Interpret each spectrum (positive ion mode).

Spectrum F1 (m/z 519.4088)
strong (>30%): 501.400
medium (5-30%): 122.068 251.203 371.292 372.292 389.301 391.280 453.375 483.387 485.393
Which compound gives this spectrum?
Best ion formula, uncertain: C32H55O5+. A better scan would help confirm this. (p = 0.85). Retention 5.1 min.
Peak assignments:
  251.203 C16H27O2+
  371.292 C25H39O2+
  389.301 C25H41O3+
  391.280 C24H39O4+
  453.375 C31H49O2+ loss of CH6O3
  483.387 C32H51O3+ loss of 2 H2O
  501.400 C32H53O4+ loss of H2O

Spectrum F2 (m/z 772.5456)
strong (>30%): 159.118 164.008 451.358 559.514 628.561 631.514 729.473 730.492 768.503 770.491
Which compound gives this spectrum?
Best ion formula, uncertain: C40H80NNaO9P+. Another ion of the same compound would help confirm this. Retention 6.0 min.

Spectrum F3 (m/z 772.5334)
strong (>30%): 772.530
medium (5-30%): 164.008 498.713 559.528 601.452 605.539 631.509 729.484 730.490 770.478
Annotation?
Best ion formula, uncertain: C43H76NNaO7P+. Another ion of the same compound would help confirm this. Retention 6.1 min.

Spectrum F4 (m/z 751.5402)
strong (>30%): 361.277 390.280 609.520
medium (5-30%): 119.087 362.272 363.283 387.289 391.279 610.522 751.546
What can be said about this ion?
Best ion formula, uncertain: C42H76N2O7P+. (p = 0.55). Retention 6.1 min.

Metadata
Sample origin: Homo sapiens
Acquired on: maXis
Preparation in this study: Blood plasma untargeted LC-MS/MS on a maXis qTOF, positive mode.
Clinical group: before antibiotics
Material: blood plasma
Time: 360 min after dosing
Method: LC-MS/MS positive mode maXis
Treatment: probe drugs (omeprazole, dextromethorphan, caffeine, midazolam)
Study: INN - Drug Metabolism Blood
Accession: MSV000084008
